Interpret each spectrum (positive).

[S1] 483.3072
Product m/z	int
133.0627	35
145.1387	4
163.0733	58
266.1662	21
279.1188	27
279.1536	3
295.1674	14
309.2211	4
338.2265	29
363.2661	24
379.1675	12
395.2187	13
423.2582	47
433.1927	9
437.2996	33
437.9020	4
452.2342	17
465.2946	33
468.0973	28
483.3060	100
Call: Composition C28H44NaO5+; not identified further. A better scan would help confirm this. Retention 12.1 min.

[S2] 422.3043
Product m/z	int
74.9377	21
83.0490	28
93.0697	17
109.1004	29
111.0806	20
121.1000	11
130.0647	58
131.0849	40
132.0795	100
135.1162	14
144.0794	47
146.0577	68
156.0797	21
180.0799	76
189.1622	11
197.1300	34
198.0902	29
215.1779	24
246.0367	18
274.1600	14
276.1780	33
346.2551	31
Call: Best ion formula, uncertain: C28H40NO2+. Retention 13.0 min.

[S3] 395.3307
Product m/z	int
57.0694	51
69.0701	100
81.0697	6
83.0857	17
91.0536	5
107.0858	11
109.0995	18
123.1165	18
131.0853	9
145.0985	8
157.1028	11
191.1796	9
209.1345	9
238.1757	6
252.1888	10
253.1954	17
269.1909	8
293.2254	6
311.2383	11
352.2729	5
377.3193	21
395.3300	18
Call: Best ion formula, uncertain: C28H43O+. A better scan would help confirm this. (p = 0.90). Retention 12.7 min.
Fragment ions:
  57.0694 C4H9+
  69.0701 C5H9+
  81.0697 C6H9+
  83.0857 C6H11+
  91.0536 C7H7+
  107.0858 C8H11+
  123.1165 C9H15+
  131.0853 C10H11+
  191.1796 C14H23+
  253.1954 C19H25+
  293.2254 C22H29+
  377.3193 C28H41+ (loss of H2O)
  395.3300 C28H43O+ precursor

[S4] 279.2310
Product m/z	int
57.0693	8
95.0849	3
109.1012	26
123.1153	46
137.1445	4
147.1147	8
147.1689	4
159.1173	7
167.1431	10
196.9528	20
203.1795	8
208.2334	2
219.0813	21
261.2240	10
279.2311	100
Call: Composition C18H31O2+; not identified further. A better scan would help confirm this. Retention 12.4 min.

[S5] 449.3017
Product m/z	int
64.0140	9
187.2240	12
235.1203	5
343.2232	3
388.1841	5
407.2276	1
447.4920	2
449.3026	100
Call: Best ion formula, uncertain: C28H42NaO3+. Another ion of the same compound would help confirm this. Retention 12.8 min.

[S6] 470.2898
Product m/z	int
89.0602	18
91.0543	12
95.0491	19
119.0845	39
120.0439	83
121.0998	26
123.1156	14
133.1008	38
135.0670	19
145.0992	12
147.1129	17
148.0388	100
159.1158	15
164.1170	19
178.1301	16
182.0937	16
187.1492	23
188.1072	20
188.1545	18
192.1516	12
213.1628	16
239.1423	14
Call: Best ion formula, uncertain: C28H40NO5+. (p = 0.82). Retention 12.3 min.
Fragment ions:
  91.0543 C7H7+
  95.0491 C6H7O+
  119.0845 C9H11+
  120.0439 C7H6NO+
  133.1008 C10H13+
  135.0670 C8H9NO+•
  148.0388 C8H6NO2+
  159.1158 C12H15+
  182.0937 C10H14O3+•
  188.1072 C12H14NO+
  213.1628 C16H21+
  239.1423 C17H19O+

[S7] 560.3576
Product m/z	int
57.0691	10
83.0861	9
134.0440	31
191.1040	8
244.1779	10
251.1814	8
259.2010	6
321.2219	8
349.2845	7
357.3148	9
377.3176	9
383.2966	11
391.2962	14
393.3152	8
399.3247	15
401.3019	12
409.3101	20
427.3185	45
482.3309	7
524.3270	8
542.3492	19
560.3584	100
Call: Best ion formula, uncertain: C32H50NO7+. (p = 0.83). Retention 12.0 min.
Fragment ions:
  57.0691 C4H9+
  83.0861 C6H11+
  134.0440 C4H8NO4+
  321.2219 C23H29O+
  357.3148 C25H41O+
  393.3152 C28H41O+
  399.3247 C27H43O2+
  409.3101 C28H41O2+
  427.3185 C28H43O3+
  560.3584 C32H50NO7+ precursor

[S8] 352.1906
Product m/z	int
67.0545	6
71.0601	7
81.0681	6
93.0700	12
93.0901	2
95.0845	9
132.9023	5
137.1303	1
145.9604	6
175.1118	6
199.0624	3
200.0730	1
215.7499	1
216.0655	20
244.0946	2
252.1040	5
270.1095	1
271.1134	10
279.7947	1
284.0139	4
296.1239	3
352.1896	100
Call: Best ion formula, uncertain: C22H26NO3+. (p = 0.75). Retention 11.9 min.
Fragment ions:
  67.0545 C5H7+
  93.0700 C7H9+
  95.0845 C7H11+
  175.1118 C12H15O+
  199.0624 C12H9NO2+•
  216.0655 C12H10NO3+
  352.1896 C22H26NO3+ precursor

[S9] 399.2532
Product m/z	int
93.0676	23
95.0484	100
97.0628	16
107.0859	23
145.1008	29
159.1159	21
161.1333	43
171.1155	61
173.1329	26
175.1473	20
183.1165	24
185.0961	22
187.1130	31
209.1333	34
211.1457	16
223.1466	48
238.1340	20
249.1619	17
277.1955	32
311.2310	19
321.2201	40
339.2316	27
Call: Best ion formula, uncertain: C25H35O4+. Retention 11.8 min.

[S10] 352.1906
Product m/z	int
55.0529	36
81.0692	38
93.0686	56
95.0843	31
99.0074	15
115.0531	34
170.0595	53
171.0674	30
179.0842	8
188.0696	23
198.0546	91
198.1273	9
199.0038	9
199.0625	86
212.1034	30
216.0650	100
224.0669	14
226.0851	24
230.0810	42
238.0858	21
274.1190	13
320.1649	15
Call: Best ion formula, uncertain: C22H26NO3+. (p = 0.81). Retention 12.8 min.
Fragment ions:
  81.0692 C6H9+
  99.0074 C4H3O3+
  115.0531 C9H7+
  170.0595 C11H8NO+
  171.0674 C11H9NO+•
  188.0696 C11H10NO2+
  198.0546 C12H8NO2+
  198.1273 C14H16N+
  199.0625 C12H9NO2+•
  216.0650 C12H10NO3+
  226.0851 C14H12NO2+
  230.0810 C13H12NO3+
  238.0858 C15H12NO2+
  320.1649 C21H22NO2+ (loss of CH4O)

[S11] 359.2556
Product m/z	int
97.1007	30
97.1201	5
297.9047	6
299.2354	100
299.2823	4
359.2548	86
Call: Best ion formula, uncertain: C21H36NaO3+. (p = 0.85). Retention 12.5 min.
Fragment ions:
  97.1007 C7H13+
  299.2354 C21H31O+ (loss of H5NaO2)
  359.2548 C21H36NaO3+ precursor

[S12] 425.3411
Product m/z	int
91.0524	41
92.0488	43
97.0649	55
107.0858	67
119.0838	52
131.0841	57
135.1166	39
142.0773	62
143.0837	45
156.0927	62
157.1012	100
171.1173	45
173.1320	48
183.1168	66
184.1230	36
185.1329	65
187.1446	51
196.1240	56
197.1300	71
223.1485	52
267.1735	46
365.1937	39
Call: Best ion formula, uncertain: C29H45O2+. (p = 0.87). Retention 12.4 min.
Fragment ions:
  97.0649 C6H9O+
  107.0858 C8H11+
  135.1166 C10H15+
  142.0773 C11H10+•
  156.0927 C12H12+•
  157.1012 C12H13+
  171.1173 C13H15+
  173.1320 C13H17+
  183.1168 C14H15+
  185.1329 C14H17+
  196.1240 C15H16+•
  223.1485 C17H19+
  267.1735 C19H23O+

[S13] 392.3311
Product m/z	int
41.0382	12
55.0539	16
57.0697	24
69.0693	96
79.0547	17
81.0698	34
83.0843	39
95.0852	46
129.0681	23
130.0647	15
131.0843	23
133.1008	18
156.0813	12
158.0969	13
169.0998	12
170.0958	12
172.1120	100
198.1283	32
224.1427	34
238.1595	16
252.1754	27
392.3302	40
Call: Best ion formula, uncertain: C28H42N+. (p = 0.56). Retention 12.1 min.
Possible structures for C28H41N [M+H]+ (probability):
  0.17 CC(C)C(C)C=CC(C)C1CCC2C3=C(CCC21C)C1(C)CCC(=N)C=C1C=C3 (in silico)
  0.83 other
Fragment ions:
  41.0382 C3H5+
  55.0539 C4H7+
  57.0697 C4H9+
  69.0693 C5H9+
  79.0547 C6H7+
  81.0698 C6H9+
  95.0852 C7H11+
  130.0647 C9H8N+
  133.1008 C10H13+
  156.0813 C11H10N+
  158.0969 C11H12N+
  170.0958 C12H12N+
  172.1120 C12H14N+
  198.1283 C14H16N+
  224.1427 C16H18N+
  238.1595 C17H20N+
  392.3302 C28H42N+ precursor

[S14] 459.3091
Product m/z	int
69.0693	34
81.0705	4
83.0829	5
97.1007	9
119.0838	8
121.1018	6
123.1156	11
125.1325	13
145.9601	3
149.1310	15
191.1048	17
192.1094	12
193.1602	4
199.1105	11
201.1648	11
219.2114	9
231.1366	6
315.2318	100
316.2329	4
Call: Ion C28H43O5+, likely [M+H]+ of C28H42O5; structure open. (p = 0.89). Retention 13.1 min.
Possible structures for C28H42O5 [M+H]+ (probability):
  0.41 Chaxine B, CC(C)C(C)C=CC(C)C1CCC2C(=CC(=O)OC3(C)CCC(O)CC3=O)C(=O)CCC21C
  0.16 CC(C)C(C)C=CC(C)C1CCC2C(=CC(=O)OC3CCC(C)(O)C(=O)C3)C(=O)CCC21C
  0.43 other
Fragment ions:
  69.0693 C5H9+
  81.0705 C6H9+
  97.1007 C7H13+
  121.1018 C9H13+
  125.1325 C9H17+
  199.1105 C14H15O+
  231.1366 C15H19O2+
  315.2318 C21H31O2+

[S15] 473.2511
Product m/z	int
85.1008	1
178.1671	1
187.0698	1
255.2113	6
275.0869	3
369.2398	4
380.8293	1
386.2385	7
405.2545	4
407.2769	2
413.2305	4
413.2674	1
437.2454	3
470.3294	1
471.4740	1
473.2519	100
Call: Best ion formula, uncertain: C25H38NaO7+. Retention 11.8 min.

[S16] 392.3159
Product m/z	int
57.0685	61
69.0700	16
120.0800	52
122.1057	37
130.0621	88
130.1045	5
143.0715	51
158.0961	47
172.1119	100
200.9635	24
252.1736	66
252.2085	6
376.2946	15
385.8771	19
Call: Best ion formula, uncertain: C24H42NO3+. (p = 0.79). Retention 12.4 min.
Fragment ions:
  69.0700 C5H9+
  120.0800 C8H10N+
  158.0961 C11H12N+
  172.1119 C12H14N+

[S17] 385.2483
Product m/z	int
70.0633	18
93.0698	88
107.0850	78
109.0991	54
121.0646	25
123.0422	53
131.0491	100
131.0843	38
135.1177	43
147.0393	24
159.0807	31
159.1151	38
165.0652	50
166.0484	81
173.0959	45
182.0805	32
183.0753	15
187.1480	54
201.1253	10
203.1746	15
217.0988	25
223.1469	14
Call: Ion C23H33N2O3+, likely [M+H]+ of C23H32N2O3; structure open. (p = 0.78). Retention 12.2 min.
Fragment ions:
  93.0698 C7H9+
  107.0850 C8H11+
  121.0646 C8H9O+
  131.0491 C9H7O+
  131.0843 C10H11+
  159.0807 C11H11O+
  165.0652 C8H9N2O2+
  173.0959 C12H13O+
  182.0805 C9H12NO3+
  183.0753 C8H11N2O3+
  187.1480 C14H19+
  203.1746 C10H23N2O2+
  223.1469 C17H19+

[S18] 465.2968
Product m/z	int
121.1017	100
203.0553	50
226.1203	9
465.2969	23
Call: A weak lead: LPA 20:1, C23H45O7P, [M+H]+. (p = 0.51). Retention 13.0 min.
Fragment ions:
  121.1017 C9H13+
  465.2969 C23H46O7P+ precursor

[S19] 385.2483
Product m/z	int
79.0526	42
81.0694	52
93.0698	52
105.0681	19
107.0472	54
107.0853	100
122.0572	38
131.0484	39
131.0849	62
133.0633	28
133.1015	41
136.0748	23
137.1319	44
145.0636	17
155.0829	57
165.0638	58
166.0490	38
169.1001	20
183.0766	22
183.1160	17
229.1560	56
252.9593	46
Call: Best ion formula, uncertain: C23H33N2O3+. (p = 0.83). Retention 11.9 min.
Fragment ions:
  81.0694 C6H9+
  93.0698 C7H9+
  107.0853 C8H11+
  131.0484 C9H7O+
  131.0849 C10H11+
  133.1015 C10H13+
  136.0748 C8H10NO+
  137.1319 C10H17+
  145.0636 C10H9O+
  166.0490 C8H8NO3+
  169.1001 C13H13+
  183.0766 C8H11N2O3+
  183.1160 C14H15+

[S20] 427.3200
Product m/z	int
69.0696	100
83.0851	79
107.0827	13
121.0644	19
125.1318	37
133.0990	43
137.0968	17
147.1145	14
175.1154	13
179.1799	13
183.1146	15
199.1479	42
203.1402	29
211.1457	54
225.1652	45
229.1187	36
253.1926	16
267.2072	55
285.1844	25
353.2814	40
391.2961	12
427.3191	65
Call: Ion C28H43O3+, likely [M+H]+ of C28H42O3; structure open. Retention 12.2 min.

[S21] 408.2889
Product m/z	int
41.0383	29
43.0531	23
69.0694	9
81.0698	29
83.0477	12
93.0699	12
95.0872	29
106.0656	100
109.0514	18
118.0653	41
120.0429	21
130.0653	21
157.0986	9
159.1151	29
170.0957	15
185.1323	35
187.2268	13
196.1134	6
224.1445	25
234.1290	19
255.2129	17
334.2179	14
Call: Ion C27H38NO2+, likely [M+H]+ of C27H37NO2; structure open. (p = 0.77). Retention 11.8 min.
Possible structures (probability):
  0.21 GT-32B, CCCC=CCC1CC=CC=C(C)C=CC=CC(O)CC=C(C)C=CC=CC(=O)N1 as [M+H]+
  0.03 CC12CCC(O)CC1=CCC1C2CCC2(C)C1CCC2(O)C#Cc1ccccc1 as [M+NH4]+
  0.76 other
Fragment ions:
  41.0383 C3H5+
  69.0694 C5H9+
  81.0698 C6H9+
  93.0699 C7H9+
  106.0656 C7H8N+
  109.0514 C6H7NO+•
  118.0653 C8H8N+
  130.0653 C9H8N+
  170.0957 C12H12N+
  185.1323 C14H17+

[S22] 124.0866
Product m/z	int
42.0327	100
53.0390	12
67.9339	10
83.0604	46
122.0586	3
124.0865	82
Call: Composition C6H10N3+; not identified further. A better scan would help confirm this. Retention 13.0 min.

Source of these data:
Source: Aspergillus section Flavi
Acquired on: Agilent Quadrupole Time-of-Flight LC/MS
Sample: extract: isopropanol:ethyl acetate (1:3) with 1% formic acid; time: 7 days; medium: Czapek yeast agar (CYA); material: agar culture plugs
Data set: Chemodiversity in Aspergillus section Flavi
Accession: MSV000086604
